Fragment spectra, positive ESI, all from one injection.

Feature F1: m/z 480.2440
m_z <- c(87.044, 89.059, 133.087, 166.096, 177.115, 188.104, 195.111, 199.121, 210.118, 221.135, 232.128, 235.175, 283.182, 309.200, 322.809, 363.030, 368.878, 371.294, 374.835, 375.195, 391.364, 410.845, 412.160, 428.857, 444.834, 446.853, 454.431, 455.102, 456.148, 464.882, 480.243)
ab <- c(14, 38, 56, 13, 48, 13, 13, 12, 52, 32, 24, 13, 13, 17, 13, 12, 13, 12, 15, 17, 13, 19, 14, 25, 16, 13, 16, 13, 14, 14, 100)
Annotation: No confident match or formula. tR 3.4 min.

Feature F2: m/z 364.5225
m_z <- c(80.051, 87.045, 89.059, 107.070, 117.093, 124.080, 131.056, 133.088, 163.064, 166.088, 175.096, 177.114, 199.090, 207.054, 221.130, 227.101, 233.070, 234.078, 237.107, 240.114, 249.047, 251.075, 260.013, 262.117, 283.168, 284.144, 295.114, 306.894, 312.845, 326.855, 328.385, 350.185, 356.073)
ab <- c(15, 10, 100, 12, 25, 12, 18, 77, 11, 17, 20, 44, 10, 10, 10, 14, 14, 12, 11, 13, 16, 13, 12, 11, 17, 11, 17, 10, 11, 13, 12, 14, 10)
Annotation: Unassigned. tR 3.5 min.

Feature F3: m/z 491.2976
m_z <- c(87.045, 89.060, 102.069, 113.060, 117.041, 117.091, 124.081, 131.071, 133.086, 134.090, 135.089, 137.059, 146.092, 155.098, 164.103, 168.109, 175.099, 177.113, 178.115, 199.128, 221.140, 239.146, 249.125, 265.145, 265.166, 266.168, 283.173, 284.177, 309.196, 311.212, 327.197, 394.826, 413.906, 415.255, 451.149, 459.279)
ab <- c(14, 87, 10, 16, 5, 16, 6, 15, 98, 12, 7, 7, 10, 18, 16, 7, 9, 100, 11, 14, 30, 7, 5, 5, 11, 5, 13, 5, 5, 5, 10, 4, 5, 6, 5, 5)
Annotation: No annotation. tR 3.8 min.

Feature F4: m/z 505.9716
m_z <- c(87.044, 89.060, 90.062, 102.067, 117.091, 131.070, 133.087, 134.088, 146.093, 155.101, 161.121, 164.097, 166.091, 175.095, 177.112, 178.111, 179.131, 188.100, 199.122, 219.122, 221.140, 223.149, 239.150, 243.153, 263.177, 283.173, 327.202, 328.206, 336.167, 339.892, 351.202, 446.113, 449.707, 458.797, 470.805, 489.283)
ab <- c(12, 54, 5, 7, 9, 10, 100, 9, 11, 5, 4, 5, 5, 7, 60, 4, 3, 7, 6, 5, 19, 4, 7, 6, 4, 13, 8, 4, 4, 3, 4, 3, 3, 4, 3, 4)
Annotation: No confident match or formula. tR 3.8 min.

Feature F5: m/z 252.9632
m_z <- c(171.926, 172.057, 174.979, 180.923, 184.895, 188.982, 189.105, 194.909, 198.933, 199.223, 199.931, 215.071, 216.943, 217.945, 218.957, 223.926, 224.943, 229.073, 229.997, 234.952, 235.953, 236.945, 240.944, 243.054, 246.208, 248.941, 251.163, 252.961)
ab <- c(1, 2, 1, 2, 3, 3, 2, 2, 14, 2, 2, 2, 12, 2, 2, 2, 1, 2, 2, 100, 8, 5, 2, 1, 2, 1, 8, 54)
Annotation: Reads as inorganic or metal-containing ion. tR 3.9 min.

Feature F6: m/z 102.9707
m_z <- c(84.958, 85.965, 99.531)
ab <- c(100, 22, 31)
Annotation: Reads as inorganic or metal-containing ion. A better scan would help confirm this. tR 4.0 min.

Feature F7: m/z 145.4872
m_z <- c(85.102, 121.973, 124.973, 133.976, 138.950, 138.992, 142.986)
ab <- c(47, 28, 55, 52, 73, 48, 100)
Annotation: Reads as inorganic or metal-containing ion. A better scan would help confirm this. tR 4.1 min.

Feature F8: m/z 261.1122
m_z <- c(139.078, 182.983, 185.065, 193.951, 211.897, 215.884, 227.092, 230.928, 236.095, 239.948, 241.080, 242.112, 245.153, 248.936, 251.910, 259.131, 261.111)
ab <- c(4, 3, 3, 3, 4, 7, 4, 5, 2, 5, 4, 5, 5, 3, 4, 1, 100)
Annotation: Ion formula probably C13H18NaO4+. A better scan would help confirm this. tR 4.1 min.

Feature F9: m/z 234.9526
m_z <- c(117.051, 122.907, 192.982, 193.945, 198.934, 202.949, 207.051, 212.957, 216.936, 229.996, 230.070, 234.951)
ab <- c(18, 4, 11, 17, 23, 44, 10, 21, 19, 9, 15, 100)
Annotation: Reads as inorganic or metal-containing ion. A better scan would help confirm this. tR 4.2 min.

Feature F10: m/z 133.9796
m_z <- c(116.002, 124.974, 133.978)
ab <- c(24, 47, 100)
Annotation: Reads as inorganic or metal-containing ion. A better scan would help confirm this. tR 4.2 min.

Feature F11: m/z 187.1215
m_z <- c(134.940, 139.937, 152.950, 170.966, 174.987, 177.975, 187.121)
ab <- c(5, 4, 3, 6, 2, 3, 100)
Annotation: Ion formula probably C10H16N2Na+. This ion alone may not settle the call. tR 4.3 min.

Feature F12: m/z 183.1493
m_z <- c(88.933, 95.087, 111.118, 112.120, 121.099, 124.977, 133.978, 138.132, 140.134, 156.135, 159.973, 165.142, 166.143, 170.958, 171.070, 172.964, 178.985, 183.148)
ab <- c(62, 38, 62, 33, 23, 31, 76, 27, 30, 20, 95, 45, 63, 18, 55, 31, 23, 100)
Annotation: Ion formula probably C10H19N2O+. A better scan would help confirm this. Some main peaks are unassigned, so the spectrum may be mixed. tR 4.3 min.

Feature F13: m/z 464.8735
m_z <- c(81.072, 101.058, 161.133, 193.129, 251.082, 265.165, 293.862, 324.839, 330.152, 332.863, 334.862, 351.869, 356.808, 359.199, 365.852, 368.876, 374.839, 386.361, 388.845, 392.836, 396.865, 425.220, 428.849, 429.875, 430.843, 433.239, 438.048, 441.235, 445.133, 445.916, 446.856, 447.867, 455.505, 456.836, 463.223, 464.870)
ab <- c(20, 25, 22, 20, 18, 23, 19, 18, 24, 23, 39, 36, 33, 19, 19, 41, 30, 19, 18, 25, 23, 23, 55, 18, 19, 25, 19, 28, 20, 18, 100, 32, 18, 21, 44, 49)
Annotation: Losses from the precursor: 2 H2O to 428.849. tR 4.3 min.

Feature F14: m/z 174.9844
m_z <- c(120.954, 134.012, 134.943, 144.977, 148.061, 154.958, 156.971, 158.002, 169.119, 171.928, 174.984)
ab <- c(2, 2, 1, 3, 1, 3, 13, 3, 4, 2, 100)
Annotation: Reads as inorganic or metal-containing ion. A better scan would help confirm this. tR 4.3 min.

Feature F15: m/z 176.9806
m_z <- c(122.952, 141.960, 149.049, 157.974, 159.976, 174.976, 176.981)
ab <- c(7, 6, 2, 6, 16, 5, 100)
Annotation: Reads as inorganic or metal-containing ion. A better scan would help confirm this. tR 4.5 min.

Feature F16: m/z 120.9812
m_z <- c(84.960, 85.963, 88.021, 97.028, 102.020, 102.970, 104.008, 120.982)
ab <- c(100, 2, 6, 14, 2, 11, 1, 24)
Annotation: Reads as inorganic or metal-containing ion. A better scan would help confirm this. tR 4.6 min.

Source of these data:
Sample origin: Homo sapiens
Mass spectrometer: maXis
Preparation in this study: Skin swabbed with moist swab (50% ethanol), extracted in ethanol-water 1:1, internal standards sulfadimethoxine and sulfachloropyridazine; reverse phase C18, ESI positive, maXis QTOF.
Sample: method: C18 reverse phase, ESI positive, maXis; extract: ethanol-water 1:1; clinical group: healthy; material: facial skin swab
Study: Shiseido skin samples
